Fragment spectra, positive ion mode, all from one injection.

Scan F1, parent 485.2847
m/z 485.2865 I 100 [C27H42NaO6+ precursor] / m/z 467.2763 I 23 [C27H40NaO5+] / m/z 413.3051 I 7 / m/z 468.2793 I 6 / m/z 77.0232 I 5 [C2H5O3+] / m/z 75.0274 I 5 / m/z 431.3152 I 5 / m/z 414.3085 I 3 / m/z 159.1170 I 3 [C12H15+] / m/z 95.0855 I 3 [C7H11+]
-> Ion C27H42NaO6+, likely [M+Na]+ of C27H42O6; structure open. A better scan would help confirm this. (p = 0.76). Observed at 4.1 min.

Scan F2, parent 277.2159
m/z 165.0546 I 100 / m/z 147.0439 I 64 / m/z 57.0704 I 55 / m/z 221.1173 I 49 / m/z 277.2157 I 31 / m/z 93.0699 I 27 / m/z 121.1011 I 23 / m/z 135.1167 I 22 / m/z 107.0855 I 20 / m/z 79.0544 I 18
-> Composition C18H29O2+; not identified further. Observed at 5.0 min.

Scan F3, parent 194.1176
m/z 194.1174 I 100 [C11H16NO2+ precursor] / m/z 135.0439 I 44 [C8H7O2+] / m/z 167.0702 I 28 / m/z 95.0491 I 16 [C6H7O+] / m/z 107.9597 I 15 / m/z 109.9586 I 15 / m/z 58.0656 I 15 [C3H8N+] / m/z 136.0474 I 4 / m/z 149.0594 I 4 [C9H9O2+] / m/z 151.9496 I 4
-> Ion C11H16NO2+, likely [M+H]+ of C11H15NO2; structure open. (p = 0.81). Observed at 4.9 min.

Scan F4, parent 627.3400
m/z 377.1706 I 100 [C19H25N2O6+] / m/z 126.0913 I 64 [C7H12NO+] / m/z 291.1698 I 59 [C16H23N2O3+] / m/z 184.0968 I 55 [C9H14NO3+] / m/z 166.0863 I 51 [C9H12NO2+] / m/z 502.2545 I 45 [C26H36N3O7+] / m/z 180.1018 I 44 [C10H14NO2+] / m/z 309.1799 I 29 [C16H25N2O4+] / m/z 150.0913 I 25 [C9H12NO+] / m/z 484.2444 I 21 [C26H34N3O6+]
-> Ion C33H47N4O8+, likely [M+H]+ of C33H46N4O8; structure open. (p = 0.78). Observed at 3.7 min.

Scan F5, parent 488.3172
m/z 488.3162 I 100 [C27H47NNaO3S+ precursor] / m/z 446.2070 I 13 / m/z 109.1012 I 8 [C8H13+] / m/z 95.0855 I 8 [C7H11+] / m/z 469.2886 I 7 / m/z 443.3143 I 6 / m/z 121.1012 I 6 [C9H13+] / m/z 107.0855 I 6 [C8H11+] / m/z 81.0701 I 5 [C6H9+] / m/z 133.1011 I 5 [C10H13+]
-> Composition C27H47NNaO3S+; not identified further. Class: Steroids and steroid derivatives. Another ion of the same compound would help confirm this. (p = 0.97). Observed at 4.6 min.

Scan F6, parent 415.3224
m/z 397.3101 I 100 [C27H41O2+] / m/z 119.0855 I 44 [C9H11+] / m/z 398.3134 I 33 / m/z 145.1011 I 19 [C11H13+] / m/z 95.0855 I 19 [C7H11+] / m/z 159.1168 I 18 [C12H15+] / m/z 107.0855 I 16 [C8H11+] / m/z 415.3210 I 16 [C27H43O3+ precursor] / m/z 81.0700 I 15 [C6H9+] / m/z 147.1167 I 14 [C11H15+]
-> [M+H-2H2O]+ of C27H46O5; probably trihydroxycholestanoic acid, CC(CCCC(C)C1CCC2C3C(O)CC4CC(O)CCC4(C)C3CC(O)C12C)C(=O)O or a near isomer. (p = 0.83). Observed at 5.0 min.
Chance of each structure for C27H46O5 [M+H-2H2O]+: trihydroxycholestanoic acid, CC(CCCC(C)C1CCC2C3C(O)CC4CC(O)CCC4(C)C3CC(O)C12C)C(=O)O 21%; CC(CCCC(C)C1CC(O)C2C3C(O)CC4CC(O)CCC4(C)C3CCC12C)C(=O)O 6%; CCC1C(O)C2C(CC(O)C3(C)C(C(C)CC(C)C(=O)O)CCC23)C2(C)CCC(O)CC12 4%; something else 69%

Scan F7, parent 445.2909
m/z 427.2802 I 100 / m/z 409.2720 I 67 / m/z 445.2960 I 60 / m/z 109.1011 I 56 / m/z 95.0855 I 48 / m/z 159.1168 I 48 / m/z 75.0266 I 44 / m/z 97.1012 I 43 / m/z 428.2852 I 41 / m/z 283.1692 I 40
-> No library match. Ranked ion formulas (unconfirmed): C22H41N2O7+ (score 0.69, explains 81%); C25H42NaO5+ (score 0.20, explains 85%). The first would be C22H40N2O7 as [M+H]+. Assuming C22H41N2O7+: assigned ions: 427.2802 C22H39N2O6+, 409.2720 C22H37N2O5+, 283.1692 C19H23O2+, 159.1168 C12H15+, 109.1011 C8H13+, 97.1012 C7H13+, 95.0855 C7H11+. Mass differences fit H2O to 427.2802, 2 H2O to 409.2720. Observed at 4.1 min.

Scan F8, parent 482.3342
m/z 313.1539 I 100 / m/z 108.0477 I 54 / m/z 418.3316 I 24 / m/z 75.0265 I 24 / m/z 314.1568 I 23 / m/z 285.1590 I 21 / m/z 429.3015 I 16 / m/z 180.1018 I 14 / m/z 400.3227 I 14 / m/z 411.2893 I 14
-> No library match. Formula: undetermined. Observed at 3.7 min.

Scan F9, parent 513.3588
m/z 513.3566 I 100 [C32H49O5+ precursor] / m/z 388.2115 I 18 / m/z 495.3455 I 14 [C32H47O4+] / m/z 441.3370 I 7 [C29H45O3+] / m/z 361.2351 I 7 [C22H33O4+] / m/z 345.2406 I 6 [C22H33O3+] / m/z 89.0598 I 6 / m/z 431.3189 I 6 / m/z 496.3492 I 6 / m/z 389.2146 I 5
-> Tentative composition C32H49O5+. A better scan would help confirm this. (p = 0.79). Observed at 5.0 min.
Chance of each structure for C32H48O5 [M+H]+: AKBA, CC(=O)OC1CCC2(C)C(CCC3(C)C2C(=O)C=C2C4C(C)C(C)CCC4(C)CCC23C)C1(C)C(=O)O 25%; something else 75%

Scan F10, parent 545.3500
m/z 545.3491 I 100 [C32H49O7+ precursor] / m/z 527.3363 I 21 [C32H47O6+] / m/z 236.1641 I 9 / m/z 81.0700 I 8 [C6H9+] / m/z 109.1012 I 8 [C8H13+] / m/z 95.0854 I 8 [C7H11+] / m/z 528.3327 I 7 / m/z 93.0701 I 7 [C7H9+] / m/z 140.0680 I 7 / m/z 121.1012 I 7 [C9H13+]
-> Tentative composition C32H49O7+. A better scan would help confirm this. (p = 0.72). Observed at 4.4 min.

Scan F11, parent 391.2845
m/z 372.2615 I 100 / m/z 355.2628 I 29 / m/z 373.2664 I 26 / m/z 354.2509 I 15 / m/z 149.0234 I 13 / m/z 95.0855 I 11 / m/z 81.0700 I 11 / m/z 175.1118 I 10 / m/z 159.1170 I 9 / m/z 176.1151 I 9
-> Composition C24H39O4+; not identified further. Much of the strong signal is not assigned to this ion. Observed at 4.2 min.

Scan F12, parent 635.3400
m/z 202.0838 I 100 [C10H13NNaO2+] / m/z 315.1671 I 89 / m/z 327.1675 I 35 / m/z 148.0732 I 31 [C7H11NNaO+] / m/z 313.1521 I 28 / m/z 617.3309 I 24 [C33H46N4NaO6+] / m/z 140.0682 I 23 [C5H11NNaO2+] / m/z 190.0842 I 19 [C9H13NNaO2+] / m/z 316.1706 I 14 / m/z 492.2444 I 13 [C26H35N3NaO5+]
-> Tentative composition C33H48N4NaO7+. (p = 0.69). Observed at 4.2 min.

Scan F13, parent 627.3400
m/z 180.1018 I 100 [C10H14NO2+] / m/z 150.0914 I 62 [C9H12NO+] / m/z 184.0966 I 60 [C9H14NO3+] / m/z 126.0912 I 54 [C7H12NO+] / m/z 309.1807 I 45 [C16H25N2O4+] / m/z 275.1746 I 42 [C16H23N2O2+] / m/z 166.0864 I 40 [C9H12NO2+] / m/z 466.2338 I 39 [C26H32N3O5+] / m/z 484.2442 I 28 [C26H34N3O6+] / m/z 377.1700 I 25 [C19H25N2O6+]
-> Ion C33H47N4O8+, likely [M+H]+ of C33H46N4O8; structure open. A better scan would help confirm this. (p = 0.73). Observed at 3.9 min.

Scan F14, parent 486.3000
m/z 486.3002 I 100 [C27H45NNaO3S+ precursor] / m/z 109.1011 I 14 [C8H13+] / m/z 469.2878 I 12 / m/z 95.0855 I 10 [C7H11+] / m/z 81.0700 I 8 [C6H9+] / m/z 171.1379 I 8 [C10H19O2+] / m/z 107.0855 I 8 [C8H11+] / m/z 133.1011 I 7 [C10H13+] / m/z 135.1166 I 7 [C10H15+] / m/z 121.1012 I 7 [C9H13+]
-> Tentative composition C27H45NNaO3S+. Another ion of the same compound would help confirm this. (p = 0.68). Observed at 4.7 min.

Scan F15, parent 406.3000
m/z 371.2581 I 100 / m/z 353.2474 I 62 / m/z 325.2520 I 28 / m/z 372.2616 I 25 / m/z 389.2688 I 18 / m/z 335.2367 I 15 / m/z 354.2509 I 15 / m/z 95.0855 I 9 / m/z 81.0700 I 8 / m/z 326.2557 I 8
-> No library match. Formula: undetermined. By mass alone: 95.0855 C7H11+, 81.0700 C6H9+. Observed at 4.7 min.

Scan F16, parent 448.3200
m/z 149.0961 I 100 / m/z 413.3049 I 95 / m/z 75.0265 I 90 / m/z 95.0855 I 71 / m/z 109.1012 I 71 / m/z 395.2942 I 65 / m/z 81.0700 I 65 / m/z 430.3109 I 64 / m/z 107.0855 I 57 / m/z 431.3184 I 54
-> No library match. Formula: undetermined. Mass differences fit H2O to 430.3109. By mass alone: 109.1012 C8H13+, 107.0855 C8H11+, 95.0855 C7H11+, 81.0700 C6H9+. Observed at 5.1 min.

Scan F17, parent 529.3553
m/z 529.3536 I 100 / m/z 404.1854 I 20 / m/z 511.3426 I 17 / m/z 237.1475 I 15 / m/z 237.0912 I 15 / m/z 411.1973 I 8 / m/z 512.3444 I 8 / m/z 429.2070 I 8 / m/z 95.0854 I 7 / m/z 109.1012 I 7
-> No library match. Formula: undetermined. Mass differences fit H2O to 511.3426. By mass alone: 109.1012 C8H13+, 95.0854 C7H11+. Observed at 4.9 min.

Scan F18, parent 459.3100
m/z 441.2940 I 100 / m/z 280.2630 I 87 / m/z 95.0855 I 85 [C7H11+] / m/z 109.1012 I 82 [C8H13+] / m/z 81.0700 I 66 [C6H9+] / m/z 159.1169 I 63 [C12H15+] / m/z 107.0855 I 58 [C8H11+] / m/z 121.1011 I 52 [C9H13+] / m/z 331.1896 I 45 [C20H27O4+] / m/z 147.1169 I 41 [C11H15+]
-> Composition C28H43O5+; not identified further. (p = 0.92). Observed at 4.1 min.

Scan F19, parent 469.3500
m/z 323.2367 I 100 / m/z 341.2475 I 99 / m/z 180.1019 I 86 / m/z 109.1012 I 81 [C8H13+] / m/z 199.1481 I 76 [C15H19+] / m/z 95.0855 I 72 [C7H11+] / m/z 359.2579 I 57 / m/z 397.3115 I 57 [C27H41O2+] / m/z 121.1011 I 54 [C9H13+] / m/z 159.1169 I 52 [C12H15+]
-> Ion C27H49O6+, likely [M+H]+ of C27H48O6; structure open. A better scan would help confirm this. (p = 0.71). Observed at 3.8 min.

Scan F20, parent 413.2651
m/z 413.2654 I 100 [C24H38NaO4+ precursor] / m/z 395.2926 I 3 / m/z 95.0857 I 2 [C7H11+] / m/z 109.1012 I 2 [C8H13+] / m/z 81.0700 I 1 [C6H9+] / m/z 145.1017 I 1 [C11H13+] / m/z 133.1010 I 1 [C10H13+] / m/z 161.1326 I 1 [C12H17+] / m/z 107.0857 I 1 [C8H11+] / m/z 93.0698 I 1 [C7H9+]
-> Ion C24H38NaO4+, likely [M+Na]+ of C24H38O4; structure open. A better scan would help confirm this. (p = 0.85). Observed at 4.8 min.
Chance of each structure for C24H38O4 [M+Na]+: CC(CCC(=O)O)C1CCC2C3CC(=O)C4CC(O)CCC4(C)C3CCC12C 6%; 3alpha,7beta-Dihydroxy-5beta-chol-22-en-24-oic Acid, CC(C=CC(=O)O)C1CCC2C3C(O)CC4CC(O)CCC4(C)C3CCC12C 5%; 12alpha-hydroxy-3-oxo-5beta-cholan-24-oate, CC(CCC(=O)O)C1CCC2C3CCC4CC(=O)CCC4(C)C3CC(O)C12C 3%; something else 86%

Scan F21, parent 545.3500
m/z 545.3463 I 100 [C32H49O7+ precursor] / m/z 527.3362 I 12 [C32H47O6+] / m/z 140.0680 I 9 / m/z 504.3118 I 8 / m/z 81.0701 I 5 [C6H9+] / m/z 528.3396 I 5 / m/z 180.1013 I 5 / m/z 95.0855 I 5 [C7H11+] / m/z 427.1943 I 4 / m/z 109.1015 I 4 [C8H13+]
-> Tentative composition C32H49O7+. A better scan would help confirm this. (p = 0.77). Observed at 4.1 min.

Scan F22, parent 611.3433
m/z 168.1018 I 100 [C9H14NO2+] / m/z 293.1852 I 56 [C16H25N2O3+] / m/z 150.0913 I 36 [C9H12NO+] / m/z 275.1749 I 20 [C16H23N2O2+] / m/z 108.0807 I 14 [C7H10N+] / m/z 180.1018 I 11 [C10H14NO2+] / m/z 294.1884 I 9 / m/z 169.1053 I 8 / m/z 126.0912 I 5 [C7H12NO+] / m/z 303.1694 I 4 [C17H23N2O3+]
-> Tentative composition C33H47N4O7+. (p = 0.85). Observed at 3.9 min.

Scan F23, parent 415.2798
m/z 415.2819 I 100 [C24H40NaO4+ precursor] / m/z 357.2789 I 31 [C24H37O2+] / m/z 135.1167 I 5 [C10H15+] / m/z 119.0855 I 4 [C9H11+] / m/z 339.2684 I 4 [C24H35O+] / m/z 147.1168 I 3 [C11H15+] / m/z 161.1326 I 3 [C12H17+] / m/z 81.0700 I 3 [C6H9+] / m/z 95.0855 I 3 [C7H11+] / m/z 149.1324 I 3 [C11H17+]
-> [M+Na]+ of C24H40O4; probably ChenoDeoxyCholic acid, CC(CCC(=O)O)C1CCC2C3C(O)CC4CC(O)CCC4(C)C3CCC12C or a near isomer. (p = 0.85). Observed at 4.9 min.
Chance of each structure for C24H40O4 [M+Na]+: Deoxycholic acid, CC(CCC(=O)O)C1CCC2C3CCC4CC(O)CCC4(C)C3CC(O)C12C 30%; CC(CCC(=O)O)C1CCC2C3CCC4CC(O)CCC4(C)C3C(O)CC12C 7%; ChenoDeoxyCholic acid, CC(CCC(=O)O)C1CCC2C3C(O)CC4CC(O)CCC4(C)C3CCC12C 7%; something else 56%

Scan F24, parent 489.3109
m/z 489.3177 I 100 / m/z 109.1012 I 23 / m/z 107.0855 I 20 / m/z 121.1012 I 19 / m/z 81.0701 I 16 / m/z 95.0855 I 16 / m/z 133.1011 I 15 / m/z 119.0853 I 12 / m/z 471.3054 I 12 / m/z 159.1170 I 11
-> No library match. Ranked ion formulas (unconfirmed): C31H41N2O3+ (score 0.25, explains 95%); C29H46O4P+ (score 0.10, explains 100%). By mass alone: 159.1170 C12H15+, 133.1011 C10H13+, 121.1012 C9H13+, 119.0853 C9H11+, 109.1012 C8H13+, 107.0855 C8H11+, 95.0855 C7H11+, 81.0701 C6H9+. Observed at 3.9 min.

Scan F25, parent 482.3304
m/z 75.0266 I 100 [C3H7S+] / m/z 92.0528 I 28 [C3H10NS+] / m/z 446.3067 I 15 [C27H44NO2S+] / m/z 335.1897 I 11 [C19H29NO2S+•] / m/z 336.2406 I 10 / m/z 411.2875 I 10 / m/z 463.3061 I 10 / m/z 429.2986 I 10 / m/z 428.2950 I 9 / m/z 337.2516 I 8 [C24H33O+]
-> Tentatively CSCCNC(=O)CCC(C)C1CCC2C3C(O)C(O)C4CC(O)CCC4(C)C3CCC12C (C27H47NO4S, [M+H]+). (p = 0.52). Observed at 4.2 min.
Chance of each structure for C27H47NO4S [M+H]+: CSCCNC(=O)CCC(C)C1CCC2C3C(O)C(O)C4CC(O)CCC4(C)C3CCC12C 52%; CSCCNC(=O)CCC(C)C1CCC2C3C(O)CC4CC(O)CCC4(C)C3CC(O)C12C 17%; something else 31%

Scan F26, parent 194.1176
m/z 194.1174 I 100 [C11H16NO2+ precursor] / m/z 135.0439 I 42 [C8H7O2+] / m/z 58.0656 I 15 [C3H8N+] / m/z 109.9586 I 15 / m/z 107.9598 I 15 / m/z 135.1166 I 8 [C10H15+] / m/z 153.9483 I 5 / m/z 151.9496 I 4 / m/z 136.0473 I 4 / m/z 171.9591 I 3
-> Ion C11H16NO2+, likely [M+H]+ of C11H15NO2; structure open. (p = 0.88). Observed at 4.4 min.

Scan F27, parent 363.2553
m/z 345.2064 I 100 / m/z 203.1064 I 62 [C13H15O2+] / m/z 165.0911 I 49 [C10H13O2+] / m/z 189.1120 I 45 [C9H17O4+] / m/z 57.0703 I 42 [C4H9+] / m/z 327.2316 I 32 [C22H31O2+] / m/z 125.0961 I 31 [C8H13O+] / m/z 123.1169 I 31 [C9H15+] / m/z 95.0855 I 27 [C7H11+] / m/z 329.1960 I 27
-> Ion C22H35O4+, likely [M+H]+ of C22H34O4; structure open. A better scan would help confirm this. (p = 0.76). Observed at 4.1 min.

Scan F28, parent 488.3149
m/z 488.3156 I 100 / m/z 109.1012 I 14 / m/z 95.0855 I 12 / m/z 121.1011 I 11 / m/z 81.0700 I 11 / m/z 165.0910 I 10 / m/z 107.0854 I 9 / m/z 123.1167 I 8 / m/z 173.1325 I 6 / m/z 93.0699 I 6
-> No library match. Ranked ion formulas (unconfirmed): C32H42NO3+ (score 0.33, explains 100%). By mass alone: 173.1325 C13H17+, 123.1167 C9H15+, 121.1011 C9H13+, 109.1012 C8H13+, 107.0854 C8H11+, 95.0855 C7H11+, 93.0699 C7H9+, 81.0700 C6H9+. Observed at 5.1 min.

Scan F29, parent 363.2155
m/z 189.1273 I 100 [C13H17O+] / m/z 161.1325 I 39 [C12H17+] / m/z 165.0546 I 30 [C9H9O3+] / m/z 105.0699 I 24 [C8H9+] / m/z 81.0700 I 21 [C6H9+] / m/z 147.1167 I 21 [C11H15+] / m/z 207.1379 I 18 [C13H19O2+] / m/z 190.1306 I 14 / m/z 139.0753 I 12 [C8H11O2+] / m/z 119.0855 I 11 [C9H11+]
-> Ion C21H31O5+, likely [M+H]+ of C21H30O5; structure open. (p = 0.81). Observed at 4.6 min.

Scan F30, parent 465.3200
m/z 447.3082 I 100 [C27H43O5+] / m/z 75.0266 I 69 / m/z 81.0701 I 55 [C6H9+] / m/z 95.0855 I 51 [C7H11+] / m/z 147.1167 I 43 [C11H15+] / m/z 448.3120 I 36 / m/z 429.2990 I 36 [C27H41O4+] / m/z 109.1012 I 35 [C8H13+] / m/z 121.1012 I 28 [C9H13+] / m/z 123.1168 I 28 [C9H15+]
-> Tentative composition C27H45O6+. A better scan would help confirm this. (p = 0.75). Observed at 4.1 min.

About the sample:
Organism or sample type: Rattus norvegicus
Instrument: Q Exactive
Run details: material: feces
Project: ONR RatStudy
Keywords: Sleep Deprivation
Repository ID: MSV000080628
